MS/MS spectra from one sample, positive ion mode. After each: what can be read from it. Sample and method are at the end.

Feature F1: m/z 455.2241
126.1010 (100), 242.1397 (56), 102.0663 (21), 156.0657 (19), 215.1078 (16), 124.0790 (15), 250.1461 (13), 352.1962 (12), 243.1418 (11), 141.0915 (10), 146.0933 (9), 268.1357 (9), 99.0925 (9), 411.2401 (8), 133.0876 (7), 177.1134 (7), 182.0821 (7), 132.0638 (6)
Low-mass fragments fit 132.0638 C5H10NO3+, 99.0925 C5H11N2+. Formula: undetermined. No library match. tR 7.5 min.

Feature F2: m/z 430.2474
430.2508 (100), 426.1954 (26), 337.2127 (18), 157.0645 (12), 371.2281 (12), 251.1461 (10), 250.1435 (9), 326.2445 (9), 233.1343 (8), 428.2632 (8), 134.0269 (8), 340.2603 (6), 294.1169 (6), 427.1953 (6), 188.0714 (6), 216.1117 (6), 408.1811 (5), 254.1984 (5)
Formula: undetermined. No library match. tR 6.0 min.

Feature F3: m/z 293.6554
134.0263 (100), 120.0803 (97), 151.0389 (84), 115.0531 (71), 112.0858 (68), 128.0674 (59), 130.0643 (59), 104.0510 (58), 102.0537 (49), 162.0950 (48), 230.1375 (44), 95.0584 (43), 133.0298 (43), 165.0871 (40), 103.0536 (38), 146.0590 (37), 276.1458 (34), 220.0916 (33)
Formula: undetermined. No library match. tR 3.7 min.

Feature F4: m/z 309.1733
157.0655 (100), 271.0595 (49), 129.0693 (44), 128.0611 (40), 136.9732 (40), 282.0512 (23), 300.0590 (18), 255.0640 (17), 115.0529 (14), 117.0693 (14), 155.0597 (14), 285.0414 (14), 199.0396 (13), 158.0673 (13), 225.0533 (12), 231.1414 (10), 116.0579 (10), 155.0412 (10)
Tentative composition C14H26N2NaO4+. Another ion of the same compound would help confirm this. tR 7.6 min.

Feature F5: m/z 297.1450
117.0684 (100, C9H9+), 118.0711 (34), 115.0526 (30, C9H7+), 131.0486 (29, C9H7O+), 105.0321 (28, C7H5O+), 197.1326 (27, C15H17+), 95.0843 (21, C7H11+), 128.0621 (20), 161.0960 (20, C11H13O+), 129.0684 (19, C10H9+), 203.0849 (17, C16H11+ (loss of C3H10O3)), 105.0706 (16, C8H9+), 116.0597 (16), 119.0858 (14, C9H11+), 193.0401 (14), 143.0876 (14), 139.0533 (14, C11H7+), 211.1495 (14)
Tentative composition C19H21O3+. This scan alone may not settle the call. Confidence 0.79. tR 7.3 min.

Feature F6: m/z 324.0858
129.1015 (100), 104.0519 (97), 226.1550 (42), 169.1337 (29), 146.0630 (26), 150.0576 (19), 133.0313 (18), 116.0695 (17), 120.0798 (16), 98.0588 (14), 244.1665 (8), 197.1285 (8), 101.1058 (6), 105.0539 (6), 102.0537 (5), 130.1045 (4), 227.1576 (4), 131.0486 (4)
Low-mass fragments fit 116.0695 C5H10NO2+, 101.1058 C5H13N2+. Formula: undetermined. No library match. tR 4.3 min.

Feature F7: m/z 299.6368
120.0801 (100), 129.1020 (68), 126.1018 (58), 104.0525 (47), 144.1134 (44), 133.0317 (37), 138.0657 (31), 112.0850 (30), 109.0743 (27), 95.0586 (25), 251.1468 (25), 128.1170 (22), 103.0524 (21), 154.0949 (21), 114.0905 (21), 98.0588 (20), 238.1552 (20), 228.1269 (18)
Formula: undetermined. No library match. tR 3.7 min.

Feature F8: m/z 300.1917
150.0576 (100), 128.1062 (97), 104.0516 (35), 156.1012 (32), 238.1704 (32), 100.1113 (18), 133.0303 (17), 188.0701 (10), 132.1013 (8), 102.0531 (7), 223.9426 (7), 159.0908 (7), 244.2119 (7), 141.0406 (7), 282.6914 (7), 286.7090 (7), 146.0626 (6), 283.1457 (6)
Low-mass fragments fit 102.0531 C4H8NO2+, 100.1113 C6H14N+. Formula: undetermined. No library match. tR 5.1 min.

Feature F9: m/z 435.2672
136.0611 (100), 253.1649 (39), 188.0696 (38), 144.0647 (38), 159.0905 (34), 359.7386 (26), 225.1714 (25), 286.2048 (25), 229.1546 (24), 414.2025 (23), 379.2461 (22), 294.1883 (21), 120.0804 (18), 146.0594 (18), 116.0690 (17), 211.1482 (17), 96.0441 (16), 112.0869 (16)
Low-mass fragments fit 116.0690 C5H10NO2+. Formula: undetermined. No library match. tR 4.9 min.

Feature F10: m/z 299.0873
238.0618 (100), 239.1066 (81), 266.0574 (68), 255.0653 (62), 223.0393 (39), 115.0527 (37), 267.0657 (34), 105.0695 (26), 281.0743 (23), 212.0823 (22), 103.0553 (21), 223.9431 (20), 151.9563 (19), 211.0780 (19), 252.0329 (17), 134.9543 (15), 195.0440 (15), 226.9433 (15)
Ranked ion formulas (unconfirmed): C17H15O5+ 0.82. Top candidate: [M+H]+ of C17H14O5. Under C17H15O5+: fragments: 267.0657 C16H11O4+, 255.0653 C15H11O4+, 195.0440 C13H7O2+, 115.0527 C9H7+, 105.0695 C8H9+, 103.0553 C8H7+. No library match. tR 7.5 min.

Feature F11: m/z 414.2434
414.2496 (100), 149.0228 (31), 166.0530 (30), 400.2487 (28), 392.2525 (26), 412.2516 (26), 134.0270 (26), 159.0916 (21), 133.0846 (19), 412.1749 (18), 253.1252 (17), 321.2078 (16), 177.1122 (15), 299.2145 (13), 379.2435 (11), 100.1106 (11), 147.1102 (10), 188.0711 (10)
Low-mass fragments fit 147.1102 C6H15N2O2+, 100.1106 C6H14N+. Formula: undetermined. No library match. tR 5.7 min.

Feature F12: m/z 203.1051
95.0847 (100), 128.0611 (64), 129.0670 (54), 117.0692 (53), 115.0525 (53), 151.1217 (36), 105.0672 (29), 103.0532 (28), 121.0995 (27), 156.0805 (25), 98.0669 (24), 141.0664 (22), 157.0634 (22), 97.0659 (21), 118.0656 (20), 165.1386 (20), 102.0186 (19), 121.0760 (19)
Tentative composition C13H15O2+. Some main peaks are unassigned, so the spectrum may be mixed. tR 5.2 min.

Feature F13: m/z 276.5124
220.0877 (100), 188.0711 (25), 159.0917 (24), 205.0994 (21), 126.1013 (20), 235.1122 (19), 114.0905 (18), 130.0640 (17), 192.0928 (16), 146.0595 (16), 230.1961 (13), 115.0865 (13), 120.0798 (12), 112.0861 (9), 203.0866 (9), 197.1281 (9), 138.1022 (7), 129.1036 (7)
Formula: undetermined. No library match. tR 4.4 min.

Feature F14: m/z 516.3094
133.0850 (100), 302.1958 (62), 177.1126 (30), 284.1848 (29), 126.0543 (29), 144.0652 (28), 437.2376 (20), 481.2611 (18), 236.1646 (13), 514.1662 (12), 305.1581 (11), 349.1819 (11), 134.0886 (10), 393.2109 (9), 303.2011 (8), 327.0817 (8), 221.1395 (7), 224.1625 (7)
Ranked ion formulas (unconfirmed): C26H46NO9+ 0.10. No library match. tR 6.0 min.

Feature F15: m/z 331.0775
143.0848 (100, C11H11+), 128.0616 (53), 298.0481 (36), 104.0522 (31), 150.0576 (30), 129.0682 (24, C10H9+), 133.0314 (21), 331.0814 (21, C17H15O7+ (precursor)), 242.0582 (15), 115.0536 (14, C9H7+), 157.1008 (14), 270.0520 (13), 214.0623 (12), 155.0595 (10), 141.0697 (10, C11H9+), 144.0888 (8), 185.0972 (8), 286.1445 (8)
Tentative composition C17H15O7+. This scan alone may not settle the call. Confidence 0.74. tR 8.3 min.

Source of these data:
Sample origin: Photorhabdus or Xenorhabdus
Acquired on: impact
Preparation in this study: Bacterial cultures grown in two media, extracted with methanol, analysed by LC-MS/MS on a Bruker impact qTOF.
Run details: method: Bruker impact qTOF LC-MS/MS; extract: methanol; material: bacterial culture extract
Data set: PhotoXeno Thai screen
Accession: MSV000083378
